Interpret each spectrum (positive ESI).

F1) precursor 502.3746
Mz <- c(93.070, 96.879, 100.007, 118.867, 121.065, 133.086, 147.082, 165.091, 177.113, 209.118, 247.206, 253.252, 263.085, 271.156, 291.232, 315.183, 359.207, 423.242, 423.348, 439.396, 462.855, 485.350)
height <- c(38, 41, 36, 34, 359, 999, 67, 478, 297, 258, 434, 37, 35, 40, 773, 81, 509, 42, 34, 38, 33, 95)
ion <- c(NA, NA, NA, NA, "C8H9O+", NA, "C10H11O+", "C10H13O2+", NA, "C12H17O3+", "C17H27O+", NA, NA, NA, NA, NA, "C18H31O7+", NA, NA, NA, NA, NA)
Call: Tentatively CCCCCCCCCc1ccc(OCCOCCOCCOCCOCCOCCO)cc1 or a related isomer (C27H48O7, [M+NH4]+). Retention 394 s.
Structure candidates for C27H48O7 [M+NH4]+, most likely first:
CCCCCCCCCc1ccc(OCCOCCOCCOCCOCCOCCO)cc1 (0.37)
CCCCCCC(C)(C)c1ccc(OCCOCCOCCOCCOCCOCCO)cc1 (0.29)
CCC(C)CCC(CC)c1ccc(OCCOCCOCCOCCOCCOCCO)cc1 (0.04)
something else (0.30)

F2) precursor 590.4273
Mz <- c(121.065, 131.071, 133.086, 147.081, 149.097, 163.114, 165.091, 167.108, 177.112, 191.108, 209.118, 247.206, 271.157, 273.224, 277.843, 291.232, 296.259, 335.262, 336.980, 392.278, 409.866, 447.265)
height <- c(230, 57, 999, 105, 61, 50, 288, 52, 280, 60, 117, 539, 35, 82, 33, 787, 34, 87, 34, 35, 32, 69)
ion <- c("C8H9O+", "C6H11O3+", NA, "C10H11O+", "C10H13O+", NA, "C10H13O2+", NA, NA, "C12H15O2+", "C12H17O3+", "C17H27O+", NA, NA, NA, "C19H31O2+", NA, NA, NA, NA, NA, NA)
Call: Tentatively CCCCCCCCCc1ccc(OCCOCCOCCOCCOCCOCCOCCOCCO)cc1 or a related isomer (C31H56O9, [M+NH4]+). Retention 395 s.
Structure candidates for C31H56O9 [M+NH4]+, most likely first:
CCCCCCCCCc1ccc(OCCOCCOCCOCCOCCOCCOCCOCCO)cc1 (0.29)
CCC(C)CCC(CC)c1ccc(OCCOCCOCCOCCOCCOCCOCCOCCO)cc1 (0.04)
CCCCCCC(C)(C)c1ccc(OCCOCCOCCOCCOCCOCCOCCOCCO)cc1 (0.04)
CCCCC(CCCC)c1ccc(OCCOCCOCCOCCOCCOCCOCCOCCO)cc1 (0.03)
something else (0.60)

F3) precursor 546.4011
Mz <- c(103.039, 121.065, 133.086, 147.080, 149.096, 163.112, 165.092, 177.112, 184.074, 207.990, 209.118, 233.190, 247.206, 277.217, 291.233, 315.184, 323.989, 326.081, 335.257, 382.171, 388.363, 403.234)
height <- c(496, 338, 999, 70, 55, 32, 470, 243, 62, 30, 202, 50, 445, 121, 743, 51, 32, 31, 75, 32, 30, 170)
ion <- c("C4H7O3+", "C8H9O+", NA, "C10H11O+", "C10H13O+", NA, "C10H13O2+", NA, NA, NA, "C12H17O3+", "C16H25O+", "C17H27O+", "C18H29O2+", "C19H31O2+", NA, NA, NA, NA, NA, NA, "C20H35O8+")
Call: Tentatively CCCCCCCCCc1ccc(OCCOCCOCCOCCOCCOCCOCCO)cc1 or a related isomer (C29H52O8, [M+NH4]+). Retention 397 s.
Structure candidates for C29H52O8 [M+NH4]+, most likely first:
CCCCCCCCCc1ccc(OCCOCCOCCOCCOCCOCCOCCO)cc1 (0.21)
CCCCCCC(C)(C)c1ccc(OCCOCCOCCOCCOCCOCCOCCO)cc1 (0.17)
something else (0.62)

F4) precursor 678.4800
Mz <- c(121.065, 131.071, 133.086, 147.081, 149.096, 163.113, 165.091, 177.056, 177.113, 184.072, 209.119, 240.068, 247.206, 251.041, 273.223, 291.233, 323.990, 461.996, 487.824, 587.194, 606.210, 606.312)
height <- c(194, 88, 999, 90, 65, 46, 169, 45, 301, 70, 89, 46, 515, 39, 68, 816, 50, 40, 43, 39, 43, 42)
ion <- c("C8H9O+", "C6H11O3+", "C6H13O3+", "C10H11O+", "C10H13O+", "C11H15O+", "C10H13O2+", NA, "C8H17O4+", NA, NA, NA, "C17H27O+", NA, "C19H29O+", "C19H31O2+", NA, NA, NA, NA, NA, NA)
Call: Tentatively CCCCCCCCCc1ccc(OCCOCCOCCOCCOCCOCCOCCOCCOCCOCCO)cc1 or a related isomer (C35H64O11, [M+NH4]+). Class: Phenol ethers. Retention 397 s.
Structure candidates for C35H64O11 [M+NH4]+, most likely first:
CCCCCCCCCc1ccc(OCCOCCOCCOCCOCCOCCOCCOCCOCCOCCO)cc1 (0.34)
CC(C)CC(C)CC(C)c1ccc(OCCOCCOCCOCCOCCOCCOCCOCCOCCOCCO)cc1 (0.06)
CCC(C)CCC(CC)c1ccc(OCCOCCOCCOCCOCCOCCOCCOCCOCCOCCO)cc1 (0.06)
CCCCCCC(C)(C)c1ccc(OCCOCCOCCOCCOCCOCCOCCOCCOCCOCCO)cc1 (0.04)
CC(C)CCCCCCc1ccc(OCCOCCOCCOCCOCCOCCOCCOCCOCCOCCO)cc1 (0.03)
something else (0.47)

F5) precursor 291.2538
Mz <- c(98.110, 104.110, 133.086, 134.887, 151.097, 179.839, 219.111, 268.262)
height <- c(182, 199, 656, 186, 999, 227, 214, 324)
ion <- c(NA, NA, NA, NA, "C6H15O4+", NA, NA, NA)
Call: Ion C16H35O4+, likely [M+H]+ of C16H34O4; structure open. Class: Organooxygen compounds. A better scan would help confirm this. Retention 399 s.
Structure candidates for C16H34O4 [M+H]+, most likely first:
2-[2-(2-decoxyethoxy)ethoxy]ethanol, CCCCCCCCCCOCCOCCOCCO (0.28)
something else (0.72)

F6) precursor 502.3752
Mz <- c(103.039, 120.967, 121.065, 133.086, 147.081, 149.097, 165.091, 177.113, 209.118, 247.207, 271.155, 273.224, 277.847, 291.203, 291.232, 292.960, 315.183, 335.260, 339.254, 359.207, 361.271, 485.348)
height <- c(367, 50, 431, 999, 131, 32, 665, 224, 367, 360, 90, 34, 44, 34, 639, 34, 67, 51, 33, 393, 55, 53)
ion <- c("C4H7O3+", NA, "C8H9O+", NA, "C10H11O+", NA, "C10H13O2+", NA, "C12H17O3+", "C17H27O+", "C14H23O5+", NA, NA, NA, NA, NA, NA, NA, NA, "C18H31O7+", NA, "C27H49O7+ (loss of NH3)")
Call: Tentatively CCCCCCCCCc1ccc(OCCOCCOCCOCCOCCOCCO)cc1 or a related isomer (C27H48O7, [M+NH4]+). Class: Benzene and substituted derivatives. Retention 405 s.
Structure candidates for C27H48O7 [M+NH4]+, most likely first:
CCCCCCCCCc1ccc(OCCOCCOCCOCCOCCOCCO)cc1 (0.37)
CCCCCCC(C)(C)c1ccc(OCCOCCOCCOCCOCCOCCO)cc1 (0.29)
CCC(C)CCC(CC)c1ccc(OCCOCCOCCOCCOCCOCCO)cc1 (0.04)
something else (0.30)

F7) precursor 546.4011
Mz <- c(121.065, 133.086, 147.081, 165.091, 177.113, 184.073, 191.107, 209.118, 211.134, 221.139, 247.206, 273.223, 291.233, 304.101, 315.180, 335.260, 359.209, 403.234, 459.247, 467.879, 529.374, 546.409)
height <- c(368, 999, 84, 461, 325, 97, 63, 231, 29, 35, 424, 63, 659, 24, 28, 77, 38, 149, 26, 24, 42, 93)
ion <- c("C8H9O+", NA, "C10H11O+", "C10H13O2+", NA, NA, "C12H15O2+", "C12H17O3+", NA, NA, "C17H27O+", NA, "C19H31O2+", NA, NA, NA, NA, "C20H35O8+", NA, NA, "C29H53O8+ (loss of NH3)", NA)
Call: Tentatively CCCCCCCCCc1ccc(OCCOCCOCCOCCOCCOCCOCCO)cc1 or a related isomer (C29H52O8, [M+NH4]+). Retention 406 s.
Structure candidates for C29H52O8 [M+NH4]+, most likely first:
CCCCCCCCCc1ccc(OCCOCCOCCOCCOCCOCCOCCO)cc1 (0.21)
CCCCCCC(C)(C)c1ccc(OCCOCCOCCOCCOCCOCCOCCO)cc1 (0.17)
something else (0.62)

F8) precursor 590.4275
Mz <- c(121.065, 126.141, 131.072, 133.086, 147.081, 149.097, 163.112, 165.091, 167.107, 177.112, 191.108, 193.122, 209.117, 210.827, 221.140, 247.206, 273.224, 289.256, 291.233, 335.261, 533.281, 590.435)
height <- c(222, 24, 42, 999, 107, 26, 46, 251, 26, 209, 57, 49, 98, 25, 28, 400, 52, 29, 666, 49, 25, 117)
ion <- c("C8H9O+", NA, NA, NA, "C10H11O+", NA, "C11H15O+", "C10H13O2+", NA, NA, "C12H15O2+", "C12H17O2+", "C12H17O3+", NA, NA, "C17H27O+", NA, NA, "C19H31O2+", NA, NA, "C31H60NO9+ (precursor)")
Call: Tentatively CCCCCCCCCc1ccc(OCCOCCOCCOCCOCCOCCOCCOCCO)cc1 or a related isomer (C31H56O9, [M+NH4]+). Retention 407 s.
Structure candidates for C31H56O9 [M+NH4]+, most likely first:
CCCCCCCCCc1ccc(OCCOCCOCCOCCOCCOCCOCCOCCO)cc1 (0.29)
CCC(C)CCC(CC)c1ccc(OCCOCCOCCOCCOCCOCCOCCOCCO)cc1 (0.04)
CCCCCCC(C)(C)c1ccc(OCCOCCOCCOCCOCCOCCOCCOCCO)cc1 (0.04)
CCCCC(CCCC)c1ccc(OCCOCCOCCOCCOCCOCCOCCOCCO)cc1 (0.03)
something else (0.60)

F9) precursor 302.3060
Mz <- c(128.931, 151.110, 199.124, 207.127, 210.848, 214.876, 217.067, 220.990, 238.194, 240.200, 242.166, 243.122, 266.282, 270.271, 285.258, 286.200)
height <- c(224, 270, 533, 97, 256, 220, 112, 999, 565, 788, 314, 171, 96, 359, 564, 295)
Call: Best ion formula, uncertain: C18H40NO2+. Some main peaks are unassigned, so the spectrum may be mixed. Retention 410 s.

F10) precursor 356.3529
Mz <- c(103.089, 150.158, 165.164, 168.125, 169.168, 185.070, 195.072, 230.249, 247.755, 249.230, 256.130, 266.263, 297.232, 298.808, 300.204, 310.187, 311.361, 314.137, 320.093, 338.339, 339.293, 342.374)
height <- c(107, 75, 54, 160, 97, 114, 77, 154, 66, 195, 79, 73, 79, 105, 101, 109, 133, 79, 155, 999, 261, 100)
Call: Ion C22H46NO2+, likely [M+H]+ of C22H45NO2; structure open. Some main peaks are unassigned, so the spectrum may be mixed. Retention 410 s.

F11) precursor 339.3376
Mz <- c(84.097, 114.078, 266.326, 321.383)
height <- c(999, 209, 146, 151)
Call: Best ion formula, uncertain: C21H43N2O+. A better scan would help confirm this. Some main peaks are unassigned, so the spectrum may be mixed. Retention 414 s.

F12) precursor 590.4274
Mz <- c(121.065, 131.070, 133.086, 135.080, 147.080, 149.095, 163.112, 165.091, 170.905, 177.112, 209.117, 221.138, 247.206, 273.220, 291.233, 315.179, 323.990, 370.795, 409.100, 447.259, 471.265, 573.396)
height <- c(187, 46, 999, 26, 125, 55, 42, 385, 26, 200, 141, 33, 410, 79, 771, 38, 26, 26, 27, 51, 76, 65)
ion <- c("C8H9O+", "C6H11O3+", NA, NA, "C10H11O+", NA, "C11H15O+", "C10H13O2+", NA, NA, "C12H17O3+", NA, "C17H27O+", NA, "C19H31O2+", NA, NA, NA, NA, "C22H39O9+", NA, NA)
Call: Tentatively CCCCCCCCCc1ccc(OCCOCCOCCOCCOCCOCCOCCOCCO)cc1 or a related isomer (C31H56O9, [M+NH4]+). Retention 416 s.
Structure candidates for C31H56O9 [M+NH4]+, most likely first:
CCCCCCCCCc1ccc(OCCOCCOCCOCCOCCOCCOCCOCCO)cc1 (0.29)
CCC(C)CCC(CC)c1ccc(OCCOCCOCCOCCOCCOCCOCCOCCO)cc1 (0.04)
CCCCCCC(C)(C)c1ccc(OCCOCCOCCOCCOCCOCCOCCOCCO)cc1 (0.04)
CCCCC(CCCC)c1ccc(OCCOCCOCCOCCOCCOCCOCCOCCO)cc1 (0.03)
something else (0.60)

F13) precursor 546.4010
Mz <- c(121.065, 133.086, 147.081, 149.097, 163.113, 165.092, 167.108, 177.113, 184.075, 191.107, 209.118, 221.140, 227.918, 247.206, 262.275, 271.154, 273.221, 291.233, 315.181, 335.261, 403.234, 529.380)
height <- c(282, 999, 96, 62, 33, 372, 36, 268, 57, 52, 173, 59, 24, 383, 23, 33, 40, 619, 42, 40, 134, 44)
ion <- c("C8H9O+", NA, "C10H11O+", "C10H13O+", NA, "C10H13O2+", NA, NA, NA, "C12H15O2+", "C12H17O3+", NA, NA, "C17H27O+", NA, NA, NA, "C19H31O2+", "C16H27O6+", NA, "C20H35O8+", NA)
Call: Tentatively CCCCCCCCCc1ccc(OCCOCCOCCOCCOCCOCCOCCO)cc1 or a related isomer (C29H52O8, [M+NH4]+). Retention 417 s.
Structure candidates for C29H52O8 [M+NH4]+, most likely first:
CCCCCCCCCc1ccc(OCCOCCOCCOCCOCCOCCOCCO)cc1 (0.21)
CCCCCCC(C)(C)c1ccc(OCCOCCOCCOCCOCCOCCOCCO)cc1 (0.17)
something else (0.62)

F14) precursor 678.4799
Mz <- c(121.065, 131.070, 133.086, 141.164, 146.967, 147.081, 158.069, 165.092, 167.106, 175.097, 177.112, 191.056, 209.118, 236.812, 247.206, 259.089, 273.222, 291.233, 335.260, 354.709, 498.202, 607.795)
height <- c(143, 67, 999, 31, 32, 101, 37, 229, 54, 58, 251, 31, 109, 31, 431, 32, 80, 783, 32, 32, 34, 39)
ion <- c("C8H9O+", "C6H11O3+", "C6H13O3+", NA, NA, "C10H11O+", NA, "C10H13O2+", "C10H15O2+", "C8H15O4+", "C8H17O4+", NA, "C12H17O3+", NA, "C17H27O+", NA, "C19H29O+", "C19H31O2+", NA, NA, NA, NA)
Call: Tentatively CCCCCCCCCc1ccc(OCCOCCOCCOCCOCCOCCOCCOCCOCCOCCO)cc1 or a related isomer (C35H64O11, [M+NH4]+). Class: Phenol ethers. Retention 417 s.
Structure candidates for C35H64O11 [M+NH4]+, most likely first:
CCCCCCCCCc1ccc(OCCOCCOCCOCCOCCOCCOCCOCCOCCOCCO)cc1 (0.34)
CC(C)CC(C)CC(C)c1ccc(OCCOCCOCCOCCOCCOCCOCCOCCOCCOCCO)cc1 (0.06)
CCC(C)CCC(CC)c1ccc(OCCOCCOCCOCCOCCOCCOCCOCCOCCOCCO)cc1 (0.06)
CCCCCCC(C)(C)c1ccc(OCCOCCOCCOCCOCCOCCOCCOCCOCCOCCO)cc1 (0.04)
CC(C)CCCCCCc1ccc(OCCOCCOCCOCCOCCOCCOCCOCCOCCOCCO)cc1 (0.03)
something else (0.47)

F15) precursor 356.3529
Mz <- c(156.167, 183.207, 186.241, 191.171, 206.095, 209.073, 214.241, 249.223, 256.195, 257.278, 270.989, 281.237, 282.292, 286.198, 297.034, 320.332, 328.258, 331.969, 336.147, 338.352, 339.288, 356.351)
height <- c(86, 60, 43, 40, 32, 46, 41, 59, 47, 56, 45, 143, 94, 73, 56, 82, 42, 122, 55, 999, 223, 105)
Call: Best ion formula, uncertain: C22H46NO2+. Some main peaks are unassigned, so the spectrum may be mixed. Retention 420 s.

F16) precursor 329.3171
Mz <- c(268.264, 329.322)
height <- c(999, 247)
ion <- c("C17H34NO+ (loss of C2H7NO)", NA)
Call: Composition C19H41N2O2+; not identified further. A better scan would help confirm this. Retention 421 s.
Structure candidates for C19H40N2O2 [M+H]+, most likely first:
N,N-dimethyl-3-(tetradecanoylamino)propan-1-amine oxide, CCCCCCCCCCCCCC(=O)NCCC[N+](C)(C)[O-] (0.30)
N-[2-(2-hydroxyethylamino)ethyl]pentadecanamide, CCCCCCCCCCCCCCC(=O)NCCNCCO (0.03)
something else (0.67)

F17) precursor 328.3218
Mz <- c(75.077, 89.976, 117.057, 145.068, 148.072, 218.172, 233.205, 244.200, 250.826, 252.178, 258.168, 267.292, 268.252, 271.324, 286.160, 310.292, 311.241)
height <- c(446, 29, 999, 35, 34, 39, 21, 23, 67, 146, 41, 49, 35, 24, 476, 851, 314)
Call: Best ion formula, uncertain: C20H42NO2+. Some main peaks are unassigned, so the spectrum may be mixed. Retention 423 s.

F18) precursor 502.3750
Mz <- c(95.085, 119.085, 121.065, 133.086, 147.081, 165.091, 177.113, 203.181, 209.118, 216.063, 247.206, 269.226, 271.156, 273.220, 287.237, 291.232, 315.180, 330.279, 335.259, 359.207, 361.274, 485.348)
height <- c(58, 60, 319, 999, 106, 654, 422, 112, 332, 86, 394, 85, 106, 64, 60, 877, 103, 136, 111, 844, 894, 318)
ion <- c("C7H11+", "C9H11+", "C8H9O+", NA, "C10H11O+", "C10H13O2+", NA, "C15H23+", "C12H17O3+", NA, "C17H27O+", "C20H29+", NA, NA, NA, NA, NA, NA, NA, "C18H31O7+", NA, "C27H49O7+ (loss of NH3)")
Call: Tentatively CCCCCCCCCc1ccc(OCCOCCOCCOCCOCCOCCO)cc1 or a related isomer (C27H48O7, [M+NH4]+). Retention 424 s.
Structure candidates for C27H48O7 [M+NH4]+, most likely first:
CCCCCCCCCc1ccc(OCCOCCOCCOCCOCCOCCO)cc1 (0.21)
CCCCCCC(C)(C)c1ccc(OCCOCCOCCOCCOCCOCCO)cc1 (0.09)
something else (0.70)

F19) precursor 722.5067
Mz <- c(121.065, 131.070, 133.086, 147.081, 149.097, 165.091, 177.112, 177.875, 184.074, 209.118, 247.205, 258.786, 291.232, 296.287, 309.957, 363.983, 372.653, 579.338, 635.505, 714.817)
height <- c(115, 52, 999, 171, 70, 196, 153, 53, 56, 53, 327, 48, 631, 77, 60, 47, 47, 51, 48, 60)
ion <- c("C8H9O+", "C6H11O3+", "C6H13O3+", "C10H11O+", "C10H13O+", "C10H13O2+", "C8H17O4+", NA, NA, "C12H17O3+", "C17H27O+", NA, "C19H31O2+", NA, NA, NA, NA, "C28H51O12+", NA, NA)
Call: Tentatively CCCCCCCCCc1ccc(OCCOCCOCCOCCOCCOCCOCCOCCOCCOCCOCCO)cc1 or a related isomer (C37H68O12, [M+NH4]+). Class: Phenol ethers. Retention 425 s.
Structure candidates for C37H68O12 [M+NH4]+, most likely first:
CCCCCCCCCc1ccc(OCCOCCOCCOCCOCCOCCOCCOCCOCCOCCOCCO)cc1 (0.39)
CCCCCCC(C)(C)c1ccc(OCCOCCOCCOCCOCCOCCOCCOCCOCCOCCOCCO)cc1 (0.05)
CCC(C)CCC(CC)c1ccc(OCCOCCOCCOCCOCCOCCOCCOCCOCCOCCOCCO)cc1 (0.05)
CCCCCC(C)(CC)c1ccc(OCCOCCOCCOCCOCCOCCOCCOCCOCCOCCOCCO)cc1 (0.04)
something else (0.47)

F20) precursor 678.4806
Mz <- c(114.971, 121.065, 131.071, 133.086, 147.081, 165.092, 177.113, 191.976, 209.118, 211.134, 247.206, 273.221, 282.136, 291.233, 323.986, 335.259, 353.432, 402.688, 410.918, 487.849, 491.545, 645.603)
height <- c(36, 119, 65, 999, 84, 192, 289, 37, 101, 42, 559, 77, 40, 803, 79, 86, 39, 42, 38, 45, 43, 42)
ion <- c(NA, "C8H9O+", "C6H11O3+", "C6H13O3+", "C10H11O+", "C10H13O2+", "C8H17O4+", NA, "C12H17O3+", "C12H19O3+", "C17H27O+", "C19H29O+", NA, "C19H31O2+", NA, "C21H35O3+", NA, NA, NA, NA, NA, NA)
Call: Tentatively CCCCCCCCCc1ccc(OCCOCCOCCOCCOCCOCCOCCOCCOCCOCCO)cc1 or a related isomer (C35H64O11, [M+NH4]+). Class: Phenol ethers. Retention 428 s.
Structure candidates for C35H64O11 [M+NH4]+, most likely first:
CCCCCCCCCc1ccc(OCCOCCOCCOCCOCCOCCOCCOCCOCCOCCO)cc1 (0.34)
CC(C)CC(C)CC(C)c1ccc(OCCOCCOCCOCCOCCOCCOCCOCCOCCOCCO)cc1 (0.06)
CCC(C)CCC(CC)c1ccc(OCCOCCOCCOCCOCCOCCOCCOCCOCCOCCO)cc1 (0.06)
CCCCCCC(C)(C)c1ccc(OCCOCCOCCOCCOCCOCCOCCOCCOCCOCCO)cc1 (0.04)
CC(C)CCCCCCc1ccc(OCCOCCOCCOCCOCCOCCOCCOCCOCCOCCO)cc1 (0.03)
something else (0.47)

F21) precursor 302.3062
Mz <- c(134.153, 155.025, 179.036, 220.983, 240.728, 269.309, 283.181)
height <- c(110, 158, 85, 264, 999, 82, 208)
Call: Best ion formula, uncertain: C18H40NO2+. Some main peaks are unassigned, so the spectrum may be mixed. Retention 430 s.

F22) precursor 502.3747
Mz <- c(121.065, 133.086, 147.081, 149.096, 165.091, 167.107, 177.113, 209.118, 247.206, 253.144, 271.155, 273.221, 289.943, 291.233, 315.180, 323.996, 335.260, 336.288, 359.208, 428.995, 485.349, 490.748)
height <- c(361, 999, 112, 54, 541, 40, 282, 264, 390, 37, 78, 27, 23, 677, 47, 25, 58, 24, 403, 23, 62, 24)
ion <- c("C8H9O+", NA, "C10H11O+", "C10H13O+", "C10H13O2+", NA, NA, "C12H17O3+", "C17H27O+", NA, "C14H23O5+", NA, NA, NA, NA, NA, NA, NA, "C18H31O7+", NA, "C27H49O7+ (loss of NH3)", NA)
Call: Tentatively CCCCCCCCCc1ccc(OCCOCCOCCOCCOCCOCCO)cc1 or a related isomer (C27H48O7, [M+NH4]+). Class: Benzene and substituted derivatives. Retention 434 s.
Structure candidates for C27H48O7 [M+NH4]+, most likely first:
CCCCCCCCCc1ccc(OCCOCCOCCOCCOCCOCCO)cc1 (0.37)
CCCCCCC(C)(C)c1ccc(OCCOCCOCCOCCOCCOCCO)cc1 (0.29)
CCC(C)CCC(CC)c1ccc(OCCOCCOCCOCCOCCOCCO)cc1 (0.04)
something else (0.30)

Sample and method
Species: Homo sapiens
Instrument: LTQ Orbitrap Velos
Study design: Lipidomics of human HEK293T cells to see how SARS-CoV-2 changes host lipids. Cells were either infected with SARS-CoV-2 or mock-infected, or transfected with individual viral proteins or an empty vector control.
Time: 48 h
Strain: HEK293T
Material: cells
Treatment: empty vector control (PLVX)
Project: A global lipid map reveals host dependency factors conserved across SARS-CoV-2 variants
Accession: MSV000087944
